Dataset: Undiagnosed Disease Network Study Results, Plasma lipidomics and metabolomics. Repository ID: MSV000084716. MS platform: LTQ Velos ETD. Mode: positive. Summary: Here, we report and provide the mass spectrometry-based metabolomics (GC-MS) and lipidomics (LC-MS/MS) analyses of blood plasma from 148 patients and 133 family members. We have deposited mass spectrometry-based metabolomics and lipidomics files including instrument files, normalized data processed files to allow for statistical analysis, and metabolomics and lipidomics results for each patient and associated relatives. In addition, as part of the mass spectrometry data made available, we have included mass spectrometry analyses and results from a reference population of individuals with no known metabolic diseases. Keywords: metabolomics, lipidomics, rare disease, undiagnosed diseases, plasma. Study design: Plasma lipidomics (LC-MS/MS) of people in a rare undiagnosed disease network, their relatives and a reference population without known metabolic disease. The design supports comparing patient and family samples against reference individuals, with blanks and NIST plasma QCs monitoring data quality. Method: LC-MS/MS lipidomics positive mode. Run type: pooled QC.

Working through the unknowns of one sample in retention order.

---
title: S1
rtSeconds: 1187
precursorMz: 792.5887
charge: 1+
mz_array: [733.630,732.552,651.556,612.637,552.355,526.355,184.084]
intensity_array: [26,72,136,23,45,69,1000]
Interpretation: Ion formula probably C46H83NO7P+. Some main peaks are unassigned, so the spectrum may be mixed.

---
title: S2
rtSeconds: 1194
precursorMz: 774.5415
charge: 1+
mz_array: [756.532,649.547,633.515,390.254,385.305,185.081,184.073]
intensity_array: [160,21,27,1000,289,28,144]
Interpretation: Ion formula probably C45H77NO7P+. This scan alone may not settle the call. Confidence 0.74.
Annotated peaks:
- 756.532 C45H75NO6P+
- 184.073 C5H15NO4P+

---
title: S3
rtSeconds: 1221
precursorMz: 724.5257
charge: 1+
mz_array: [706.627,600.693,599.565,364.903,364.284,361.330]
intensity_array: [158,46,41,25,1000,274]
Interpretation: Ion formula probably C41H75NO7P+. This scan alone may not settle the call. Confidence 0.71.
Annotated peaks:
- 364.284 C22H38NO3+
- 361.330 C21H45O4+

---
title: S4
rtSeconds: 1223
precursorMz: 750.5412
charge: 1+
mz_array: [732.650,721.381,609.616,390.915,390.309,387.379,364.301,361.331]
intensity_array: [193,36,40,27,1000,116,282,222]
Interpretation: Ion formula C43H77NO7P+; adduct and structure open. This scan alone may not settle the call.

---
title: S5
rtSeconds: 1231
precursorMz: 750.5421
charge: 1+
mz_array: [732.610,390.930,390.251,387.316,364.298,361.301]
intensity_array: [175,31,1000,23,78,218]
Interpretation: A weak lead: PE 38:4, C43H78NO8P, [M+H-H2O]+. Confidence 0.59.

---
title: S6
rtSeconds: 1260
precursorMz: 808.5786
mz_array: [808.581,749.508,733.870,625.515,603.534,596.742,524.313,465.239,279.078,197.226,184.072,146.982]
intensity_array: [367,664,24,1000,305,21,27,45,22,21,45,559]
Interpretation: Ion formula probably C44H84NNaO8P+. Likely class: Glycerophospholipids. Confidence 0.64.
Annotated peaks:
- 808.581 C44H84NNaO8P+ precursor
- 749.508 C41H75NaO8P+
- 465.239 C23H39NaO6P+
- 146.982 C2H5NaO4P+

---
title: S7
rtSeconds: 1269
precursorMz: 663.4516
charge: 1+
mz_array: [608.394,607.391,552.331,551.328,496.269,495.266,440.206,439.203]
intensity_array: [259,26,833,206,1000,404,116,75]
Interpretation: [M+H]+ of C42H63O4P, probably Tris(2,4-di-tert-butylphenyl)phosphate, CC(C)(C)c1ccc(OP(=O)(Oc2ccc(C(C)(C)C)cc2C(C)(C)C)Oc2ccc(C(C)(C)C)cc2C(C)(C)C)c(C(C)(C)C)c1.

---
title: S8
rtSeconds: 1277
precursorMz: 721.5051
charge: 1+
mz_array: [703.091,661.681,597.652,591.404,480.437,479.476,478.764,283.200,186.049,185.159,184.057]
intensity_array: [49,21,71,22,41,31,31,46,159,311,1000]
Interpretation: Ion formula probably C38H73O12+. This scan alone may not settle the call. Confidence 0.64.
